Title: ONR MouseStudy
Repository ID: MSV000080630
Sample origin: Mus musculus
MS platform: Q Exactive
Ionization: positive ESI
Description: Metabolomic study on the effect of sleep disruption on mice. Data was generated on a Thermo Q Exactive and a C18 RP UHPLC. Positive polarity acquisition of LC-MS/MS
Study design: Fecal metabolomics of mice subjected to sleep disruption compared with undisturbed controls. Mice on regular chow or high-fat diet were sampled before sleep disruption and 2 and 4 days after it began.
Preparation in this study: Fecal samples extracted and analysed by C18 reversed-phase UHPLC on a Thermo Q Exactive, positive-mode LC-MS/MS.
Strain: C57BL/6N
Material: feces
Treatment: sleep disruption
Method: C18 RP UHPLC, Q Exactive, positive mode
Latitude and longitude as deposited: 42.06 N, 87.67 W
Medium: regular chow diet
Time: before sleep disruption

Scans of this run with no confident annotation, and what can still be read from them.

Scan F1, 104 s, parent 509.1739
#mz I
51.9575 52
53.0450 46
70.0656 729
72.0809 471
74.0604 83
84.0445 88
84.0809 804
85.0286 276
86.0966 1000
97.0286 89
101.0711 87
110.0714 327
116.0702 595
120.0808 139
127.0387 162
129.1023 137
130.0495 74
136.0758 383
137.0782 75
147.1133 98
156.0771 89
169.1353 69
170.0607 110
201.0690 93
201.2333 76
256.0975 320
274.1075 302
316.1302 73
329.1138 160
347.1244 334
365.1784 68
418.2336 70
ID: Losses from the precursor: C6H10O5 to 347.1244, C6H12O6 to 329.1138. By mass alone: 120.0808 C8H10N+, 116.0702 C5H10NO2+, 101.0711 C4H9N2O+, 86.0966 C5H12N+, 85.0286 C4H5O2+, 84.0809 C5H10N+, 84.0445 C4H6NO+, 74.0604 C3H8NO+, 72.0809 C4H10N+, 70.0656 C4H8N+. No confident formula. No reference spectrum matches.

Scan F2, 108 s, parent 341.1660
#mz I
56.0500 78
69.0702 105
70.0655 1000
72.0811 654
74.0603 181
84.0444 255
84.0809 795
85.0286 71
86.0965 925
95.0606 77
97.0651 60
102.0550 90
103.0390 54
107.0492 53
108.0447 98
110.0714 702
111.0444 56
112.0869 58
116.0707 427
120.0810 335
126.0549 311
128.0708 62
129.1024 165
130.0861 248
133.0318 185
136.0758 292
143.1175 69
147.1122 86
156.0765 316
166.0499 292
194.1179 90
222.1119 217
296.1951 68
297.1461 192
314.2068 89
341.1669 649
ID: By mass alone: 147.1122 C6H15N2O2+, 120.0810 C8H10N+, 116.0707 C5H10NO2+, 103.0390 C4H7O3+, 102.0550 C4H8NO2+, 95.0606 C5H7N2+, 86.0965 C5H12N+, 85.0286 C4H5O2+, 84.0809 C5H10N+, 84.0444 C4H6NO+, 74.0603 C3H8NO+, 72.0811 C4H10N+, 70.0655 C4H8N+, 69.0702 C5H9+, 56.0500 C3H6N+. No confident formula. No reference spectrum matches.

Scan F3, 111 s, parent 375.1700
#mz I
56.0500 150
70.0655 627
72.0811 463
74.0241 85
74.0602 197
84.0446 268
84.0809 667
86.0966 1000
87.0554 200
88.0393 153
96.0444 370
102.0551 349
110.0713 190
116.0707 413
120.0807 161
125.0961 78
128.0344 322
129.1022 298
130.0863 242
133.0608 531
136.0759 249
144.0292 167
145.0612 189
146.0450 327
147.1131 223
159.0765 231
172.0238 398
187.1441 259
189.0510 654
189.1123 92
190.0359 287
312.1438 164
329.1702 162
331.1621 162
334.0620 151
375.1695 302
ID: By mass alone: 128.0344 C5H6NO3+, 120.0807 C8H10N+, 116.0707 C5H10NO2+, 102.0551 C4H8NO2+, 88.0393 C3H6NO2+, 87.0554 C3H7N2O+, 86.0966 C5H12N+, 84.0809 C5H10N+, 84.0446 C4H6NO+, 74.0602 C3H8NO+, 74.0241 C2H4NO2+, 72.0811 C4H10N+, 70.0655 C4H8N+, 56.0500 C3H6N+. No confident formula. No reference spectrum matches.

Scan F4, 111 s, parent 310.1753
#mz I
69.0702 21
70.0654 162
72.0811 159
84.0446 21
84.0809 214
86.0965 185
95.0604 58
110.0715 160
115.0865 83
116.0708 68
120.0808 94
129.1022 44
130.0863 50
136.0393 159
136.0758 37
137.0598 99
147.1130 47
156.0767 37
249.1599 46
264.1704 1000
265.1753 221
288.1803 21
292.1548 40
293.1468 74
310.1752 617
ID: Likely formula C13H25N3O4 ([M+Na]+, ion C13H25N3NaO4+). This scan alone may not settle the call. Confidence 0.84.
Peaks: m/z 70.0654 C4H8N+ | m/z 72.0811 C4H10N+ | m/z 84.0809 C5H10N+ | m/z 86.0965 C5H12N+ | m/z 95.0604 C5H7N2+ | m/z 110.0715 C5H8N3+ | m/z 115.0865 C5H11N2O+ loss of C8H14NNaO3 | m/z 116.0708 C5H10NO2+ loss of C8H15N2NaO2 | m/z 120.0808 C8H10N+ loss of C5H15N2NaO4 | m/z 129.1022 C6H13N2O+ loss of C7H12NNaO3 | m/z 130.0863 C6H12NO2+ loss of C7H13N2NaO2 | m/z 136.0393 C7H6NO2+ loss of C6H19N2NaO2 | m/z 137.0598 C8H9O2+ loss of C5H16N3NaO2 | m/z 147.1130 C6H15N2O2+ loss of C7H10NNaO2 | m/z 264.1704 C12H23N3NaO2+ loss of CH2O2 | m/z 293.1468 C13H22N2NaO4+ loss of NH3 | m/z 310.1752 C13H25N3NaO4+ precursor

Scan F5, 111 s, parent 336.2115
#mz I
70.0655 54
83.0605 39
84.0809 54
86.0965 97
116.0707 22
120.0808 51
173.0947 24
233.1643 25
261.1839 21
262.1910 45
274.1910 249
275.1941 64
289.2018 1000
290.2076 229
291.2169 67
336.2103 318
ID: Ranked ion formulas (unconfirmed): C14H30N3O6+ (89% of fragment height). The first would be C14H29N3O6 as [M+H]+. If C14H30N3O6+: peaks explained: 120.0808 C8H10N+, 86.0965 C5H12N+, 84.0809 C5H10N+, 70.0655 C4H8N+. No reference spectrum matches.

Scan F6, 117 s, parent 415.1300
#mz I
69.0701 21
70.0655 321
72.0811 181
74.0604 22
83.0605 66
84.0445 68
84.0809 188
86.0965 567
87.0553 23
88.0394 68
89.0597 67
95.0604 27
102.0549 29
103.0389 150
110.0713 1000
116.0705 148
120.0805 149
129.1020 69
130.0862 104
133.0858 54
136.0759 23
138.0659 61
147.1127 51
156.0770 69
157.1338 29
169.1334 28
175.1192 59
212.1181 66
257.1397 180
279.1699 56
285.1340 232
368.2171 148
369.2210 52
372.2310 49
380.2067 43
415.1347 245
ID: By mass alone: 120.0805 C8H10N+, 116.0705 C5H10NO2+, 103.0389 C4H7O3+, 89.0597 C4H9O2+, 88.0394 C3H6NO2+, 86.0965 C5H12N+, 84.0809 C5H10N+, 84.0445 C4H6NO+, 83.0605 C4H7N2+, 72.0811 C4H10N+, 70.0655 C4H8N+. Ranked ion formulas (unconfirmed): C21H23N2O5S+ (92% of fragment height). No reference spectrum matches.

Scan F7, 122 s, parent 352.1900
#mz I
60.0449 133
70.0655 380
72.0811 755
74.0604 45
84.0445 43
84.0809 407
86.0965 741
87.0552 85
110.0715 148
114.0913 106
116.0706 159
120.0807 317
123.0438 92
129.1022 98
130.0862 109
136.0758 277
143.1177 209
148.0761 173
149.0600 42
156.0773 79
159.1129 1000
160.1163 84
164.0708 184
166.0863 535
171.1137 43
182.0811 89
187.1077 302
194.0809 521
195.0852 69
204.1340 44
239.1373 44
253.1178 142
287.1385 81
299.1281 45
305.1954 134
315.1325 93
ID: Tentatively Val-Ser-Phe, CC(C)C(N)C(=O)NC(CO)C(=O)NC(Cc1ccccc1)C(=O)O or a related isomer (C17H25N3O5, [M+H]+). Likely class: Polypeptides. Confidence 0.66.
Ranked candidates for C17H25N3O5 [M+H]+: Val-Ser-Phe, CC(C)C(N)C(=O)NC(CO)C(=O)NC(Cc1ccccc1)C(=O)O (66%) | Ser-Val-Phe, CC(C)C(NC(=O)C(N)CO)C(=O)NC(Cc1ccccc1)C(=O)O (4%) | none of these (30%)
Peaks: m/z 60.0449 C2H6NO+ | m/z 70.0655 C4H8N+ | m/z 72.0811 C4H10N+ | m/z 74.0604 C3H8NO+ | m/z 84.0445 C4H6NO+ | m/z 84.0809 C5H10N+ | m/z 86.0965 C5H12N+ | m/z 87.0552 C3H7N2O+ | m/z 110.0715 C5H8N3+ | m/z 114.0913 C6H12NO+ | m/z 116.0706 C5H10NO2+ | m/z 120.0807 C8H10N+ | m/z 123.0438 C7H7O2+ | m/z 129.1022 C6H13N2O+ | m/z 130.0862 C6H12NO2+ | m/z 136.0758 C8H10NO+ | m/z 143.1177 C7H15N2O+ | m/z 148.0761 C9H10NO+ | m/z 149.0600 C9H9O2+ | m/z 156.0773 C6H10N3O2+ loss of C11H16O3 | m/z 159.1129 C7H15N2O2+ loss of C10H11NO3 | m/z 164.0708 C9H10NO2+ loss of C8H16N2O3 | m/z 166.0863 C9H12NO2+ loss of C8H14N2O3 | m/z 171.1137 C8H15N2O2+ loss of C9H11NO3 | m/z 182.0811 C9H12NO3+ loss of C8H14N2O2 | m/z 187.1077 C8H15N2O3+ loss of C9H11NO2 | m/z 194.0809 C10H12NO3+ loss of C7H14N2O2 | m/z 204.1340 C8H18N3O3+ loss of C9H8O2 | m/z 239.1373 C12H19N2O3+ loss of C5H7NO2 | m/z 253.1178 C12H17N2O4+ loss of C5H9NO | m/z 287.1385 C16H19N2O3+ loss of CH7NO2

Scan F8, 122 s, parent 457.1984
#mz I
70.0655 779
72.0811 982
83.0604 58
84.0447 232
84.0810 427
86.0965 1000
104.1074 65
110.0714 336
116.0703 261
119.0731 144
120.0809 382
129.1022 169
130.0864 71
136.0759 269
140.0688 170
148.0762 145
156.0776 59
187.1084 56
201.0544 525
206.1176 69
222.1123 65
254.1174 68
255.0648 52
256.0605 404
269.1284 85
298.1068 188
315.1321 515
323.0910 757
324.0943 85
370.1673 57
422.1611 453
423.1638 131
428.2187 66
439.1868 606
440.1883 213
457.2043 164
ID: Best ion formula, uncertain: C24H29N2O7+. This scan alone may not settle the call. Confidence 0.67.
Ranked candidates for C24H28N2O7 [M+H]+: COc1cc(C2c3cc(O)c(OC)cc3C=C(C(=O)O)C2C(=O)NCCCCN)ccc1O (in silico) (10%) | none of these (90%)
Peaks: m/z 70.0655 C4H8N+ | m/z 72.0811 C4H10N+ | m/z 83.0604 C4H7N2+ | m/z 84.0447 C4H6NO+ | m/z 84.0810 C5H10N+ | m/z 86.0965 C5H12N+ | m/z 104.1074 C5H14NO+ | m/z 116.0703 C5H10NO2+ | m/z 120.0809 C8H10N+ | m/z 129.1022 C6H13N2O+ | m/z 130.0864 C6H12NO2+ | m/z 136.0759 C8H10NO+ | m/z 148.0762 C9H10NO+ | m/z 187.1084 C8H15N2O3+ | m/z 201.0544 C12H9O3+ | m/z 206.1176 C12H16NO2+ | m/z 222.1123 C12H16NO3+ | m/z 254.1174 C16H16NO2+ | m/z 255.0648 C15H11O4+ | m/z 256.0605 C14H10NO4+ | m/z 269.1284 C16H17N2O2+ loss of C8H12O5 | m/z 298.1068 C17H16NO4+ loss of C7H13NO3 | m/z 315.1321 C17H19N2O4+ loss of C7H10O3 | m/z 323.0910 C19H15O5+ loss of C5H14N2O2 | m/z 422.1611 C24H24NO6+ loss of H2O + NH3 | m/z 439.1868 C24H27N2O6+ loss of H2O

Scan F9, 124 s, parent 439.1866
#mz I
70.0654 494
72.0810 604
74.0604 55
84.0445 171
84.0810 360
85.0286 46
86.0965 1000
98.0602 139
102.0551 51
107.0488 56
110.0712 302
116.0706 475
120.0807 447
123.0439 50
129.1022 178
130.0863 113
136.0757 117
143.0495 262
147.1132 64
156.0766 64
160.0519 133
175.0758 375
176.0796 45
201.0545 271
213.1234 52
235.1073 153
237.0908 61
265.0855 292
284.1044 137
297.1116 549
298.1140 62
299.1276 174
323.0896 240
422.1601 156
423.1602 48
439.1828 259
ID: Best ion formula, uncertain: C24H27N2O6+. Another ion of the same compound would help confirm this. Confidence 0.89.
Peaks: m/z 70.0654 C4H8N+ | m/z 72.0810 C4H10N+ | m/z 74.0604 C3H8NO+ | m/z 84.0445 C4H6NO+ | m/z 84.0810 C5H10N+ | m/z 85.0286 C4H5O2+ | m/z 86.0965 C5H12N+ | m/z 98.0602 C5H8NO+ | m/z 102.0551 C4H8NO2+ | m/z 107.0488 C7H7O+ | m/z 116.0706 C5H10NO2+ | m/z 120.0807 C8H10N+ | m/z 123.0439 C7H7O2+ | m/z 129.1022 C6H13N2O+ | m/z 130.0863 C6H12NO2+ | m/z 136.0757 C8H10NO+ | m/z 143.0495 C10H7O+ | m/z 147.1132 C6H15N2O2+ | m/z 175.0758 C11H11O2+ | m/z 201.0545 C12H9O3+ | m/z 213.1234 C10H17N2O3+ | m/z 235.1073 C12H15N2O3+ | m/z 237.0908 C16H13O2+ | m/z 265.0855 C17H13O3+ loss of C7H14N2O3 | m/z 297.1116 C18H17O4+ loss of C6H10N2O2 | m/z 299.1276 C18H19O4+ loss of C6H8N2O2 | m/z 323.0896 C19H15O5+ loss of C5H12N2O | m/z 422.1601 C24H24NO6+ loss of NH3 | m/z 439.1828 C24H27N2O6+ precursor

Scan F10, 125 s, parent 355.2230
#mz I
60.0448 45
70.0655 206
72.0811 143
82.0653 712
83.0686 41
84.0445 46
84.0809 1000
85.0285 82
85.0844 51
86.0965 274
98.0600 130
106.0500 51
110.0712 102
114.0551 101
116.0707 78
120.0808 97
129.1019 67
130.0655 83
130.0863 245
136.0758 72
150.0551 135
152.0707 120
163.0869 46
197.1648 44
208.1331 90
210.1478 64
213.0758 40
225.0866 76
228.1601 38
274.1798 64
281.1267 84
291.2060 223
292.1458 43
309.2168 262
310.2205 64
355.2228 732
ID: Likely formula C18H30N2O5 ([M+H]+, ion C18H31N2O5+). This scan alone may not settle the call. Confidence 0.71.
Peaks: m/z 60.0448 C2H6NO+ | m/z 70.0655 C4H8N+ | m/z 72.0811 C4H10N+ | m/z 82.0653 C5H8N+ | m/z 84.0445 C4H6NO+ | m/z 84.0809 C5H10N+ | m/z 85.0285 C4H5O2+ | m/z 86.0965 C5H12N+ | m/z 98.0600 C5H8NO+ | m/z 106.0500 C3H8NO3+ | m/z 114.0551 C5H8NO2+ | m/z 116.0707 C5H10NO2+ | m/z 120.0808 C8H10N+ | m/z 129.1019 C6H13N2O+ | m/z 130.0655 C9H8N+ | m/z 130.0863 C6H12NO2+ | m/z 136.0758 C8H10NO+ | m/z 150.0551 C8H8NO2+ | m/z 152.0707 C8H10NO2+ | m/z 163.0869 C9H11N2O+ loss of C9H20O4 | m/z 197.1648 C11H21N2O+ loss of C7H10O4 | m/z 208.1331 C12H18NO2+ loss of C6H13NO3 | m/z 210.1478 C12H20NO2+ loss of C6H11NO3 | m/z 213.0758 C10H13O5+ loss of C8H18N2 | m/z 225.0866 C10H13N2O4+ loss of C8H18O | m/z 274.1798 C17H24NO2+ loss of CH7NO3 | m/z 291.2060 C17H27N2O2+ loss of CH2O2 + H2O | m/z 309.2168 C17H29N2O3+ loss of CH2O2 | m/z 355.2228 C18H31N2O5+ precursor

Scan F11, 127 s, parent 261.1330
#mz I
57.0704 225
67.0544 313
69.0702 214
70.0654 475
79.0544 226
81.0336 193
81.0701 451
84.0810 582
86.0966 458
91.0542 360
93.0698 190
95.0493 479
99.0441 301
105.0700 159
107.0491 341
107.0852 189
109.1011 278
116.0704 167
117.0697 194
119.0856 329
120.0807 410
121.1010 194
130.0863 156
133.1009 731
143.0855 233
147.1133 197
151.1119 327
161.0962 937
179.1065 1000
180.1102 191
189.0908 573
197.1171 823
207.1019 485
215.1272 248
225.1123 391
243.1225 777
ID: Losses from the precursor: H2O to 243.1225, 3 H2O to 207.1019, CH2O2 + H2O to 197.1171, C6H12O6 to 81.0701. By mass alone: 143.0855 C11H11+, 120.0807 C8H10N+, 119.0856 C9H11+, 116.0704 C5H10NO2+, 109.1011 C8H13+, 105.0700 C8H9+, 93.0698 C7H9+, 91.0542 C7H7+, 86.0966 C5H12N+, 84.0810 C5H10N+, 81.0701 C6H9+, 79.0544 C6H7+, 70.0654 C4H8N+, 69.0702 C5H9+, 67.0544 C5H7+, 57.0704 C4H9+. Ranked ion formulas (unconfirmed): C13H17N4O2+ (100% of fragment height). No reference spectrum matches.

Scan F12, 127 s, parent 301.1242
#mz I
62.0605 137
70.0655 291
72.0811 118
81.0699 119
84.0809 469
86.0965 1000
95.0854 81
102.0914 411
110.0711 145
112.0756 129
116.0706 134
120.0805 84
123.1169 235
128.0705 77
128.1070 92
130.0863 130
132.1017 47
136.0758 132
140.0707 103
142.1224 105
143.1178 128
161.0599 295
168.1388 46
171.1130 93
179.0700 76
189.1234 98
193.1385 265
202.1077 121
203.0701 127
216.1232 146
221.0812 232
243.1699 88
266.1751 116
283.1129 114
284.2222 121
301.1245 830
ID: Losses from the precursor: H2O to 283.1129. By mass alone: 123.1169 C9H15+, 116.0706 C5H10NO2+, 95.0854 C7H11+, 86.0965 C5H12N+, 84.0809 C5H10N+, 81.0699 C6H9+, 72.0811 C4H10N+, 70.0655 C4H8N+, 62.0605 C2H8NO+. No confident formula. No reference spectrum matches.

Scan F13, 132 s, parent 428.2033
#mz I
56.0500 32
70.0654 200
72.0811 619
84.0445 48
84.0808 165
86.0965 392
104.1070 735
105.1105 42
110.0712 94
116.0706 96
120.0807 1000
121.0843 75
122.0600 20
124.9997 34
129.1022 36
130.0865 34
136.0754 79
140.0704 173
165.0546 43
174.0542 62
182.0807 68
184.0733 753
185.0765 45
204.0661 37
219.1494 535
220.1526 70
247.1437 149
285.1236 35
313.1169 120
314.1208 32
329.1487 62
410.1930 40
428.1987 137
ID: Likely the lipid LPC 9:1;O2 (C17H34NO9P, [M+H]+). Confidence 0.76.
Peaks: m/z 70.0654 C4H8N+ | m/z 72.0811 C4H10N+ | m/z 84.0445 C4H6NO+ | m/z 84.0808 C5H10N+ | m/z 86.0965 C5H12N+ | m/z 104.1070 C5H14NO+ | m/z 116.0706 C5H10NO2+ | m/z 120.0807 C8H10N+ | m/z 136.0754 C8H10NO+ | m/z 140.0704 C7H10NO2+ | m/z 165.0546 C9H9O3+ | m/z 174.0542 C10H8NO2+ | m/z 182.0807 C9H12NO3+ | m/z 184.0733 C5H15NO4P+ | m/z 247.1437 C12H24O3P+ loss of C5H11NO6 | m/z 329.1487 C16H26O5P+ loss of CH9NO4

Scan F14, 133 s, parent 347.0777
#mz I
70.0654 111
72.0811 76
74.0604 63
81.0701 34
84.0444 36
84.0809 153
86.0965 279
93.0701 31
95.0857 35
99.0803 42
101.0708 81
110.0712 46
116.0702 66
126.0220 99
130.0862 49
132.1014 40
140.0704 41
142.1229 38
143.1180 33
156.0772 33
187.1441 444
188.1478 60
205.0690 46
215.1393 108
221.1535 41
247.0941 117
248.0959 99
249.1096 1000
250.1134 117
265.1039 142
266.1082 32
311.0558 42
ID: By mass alone: 116.0702 C5H10NO2+, 101.0708 C4H9N2O+, 86.0965 C5H12N+, 84.0809 C5H10N+, 74.0604 C3H8NO+, 72.0811 C4H10N+, 70.0654 C4H8N+. No confident formula. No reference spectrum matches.

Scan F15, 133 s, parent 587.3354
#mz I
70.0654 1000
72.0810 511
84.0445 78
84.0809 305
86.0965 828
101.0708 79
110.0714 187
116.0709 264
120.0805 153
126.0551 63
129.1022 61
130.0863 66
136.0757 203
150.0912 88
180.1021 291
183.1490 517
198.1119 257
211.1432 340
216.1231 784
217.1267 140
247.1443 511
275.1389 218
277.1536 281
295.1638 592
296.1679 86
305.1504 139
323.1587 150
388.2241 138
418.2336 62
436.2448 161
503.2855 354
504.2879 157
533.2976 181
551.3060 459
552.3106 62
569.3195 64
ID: Likely formula C26H46N6O9 ([M+H]+, ion C26H47N6O9+). This scan alone may not settle the call. Confidence 0.82.
Peaks: m/z 70.0654 C4H8N+ | m/z 72.0810 C4H10N+ | m/z 84.0445 C4H6NO+ | m/z 84.0809 C5H10N+ | m/z 86.0965 C5H12N+ | m/z 101.0708 C4H9N2O+ | m/z 110.0714 C5H8N3+ | m/z 116.0709 C5H10NO2+ | m/z 120.0805 C8H10N+ | m/z 126.0551 C6H8NO2+ | m/z 129.1022 C6H13N2O+ | m/z 130.0863 C6H12NO2+ | m/z 136.0757 C8H10NO+ | m/z 150.0912 C9H12NO+ | m/z 180.1021 C10H14NO2+ | m/z 183.1490 C10H19N2O+ | m/z 198.1119 C10H16NO3+ | m/z 211.1432 C11H19N2O2+ | m/z 247.1443 C14H19N2O2+ | m/z 275.1389 C15H19N2O3+ | m/z 277.1536 C15H21N2O3+ | m/z 436.2448 C22H34N3O6+ loss of C4H13N3O3 | m/z 533.2976 C22H41N6O9+ loss of C4H6

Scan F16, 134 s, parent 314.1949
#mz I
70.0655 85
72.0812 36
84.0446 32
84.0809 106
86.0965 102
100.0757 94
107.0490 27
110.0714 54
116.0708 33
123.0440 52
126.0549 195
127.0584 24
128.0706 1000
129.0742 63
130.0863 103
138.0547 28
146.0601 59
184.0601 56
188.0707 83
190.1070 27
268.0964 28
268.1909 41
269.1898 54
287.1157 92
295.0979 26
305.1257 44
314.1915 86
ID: Ion formula C16H28NO5+; adduct and structure open. This scan alone may not settle the call. Confidence 0.94.
Peaks: m/z 70.0655 C4H8N+ | m/z 84.0809 C5H10N+ | m/z 86.0965 C5H12N+ | m/z 100.0757 C5H10NO+ | m/z 123.0440 C7H7O2+ loss of C9H21NO3 | m/z 126.0549 C6H8NO2+ loss of C10H20O3 | m/z 128.0706 C6H10NO2+ loss of C10H18O3 | m/z 130.0863 C6H12NO2+ loss of C10H16O3 | m/z 146.0601 C9H8NO+ loss of C7H20O4 | m/z 184.0601 C8H10NO4+ loss of C8H18O | m/z 268.1909 C15H26NO3+ loss of CH2O2
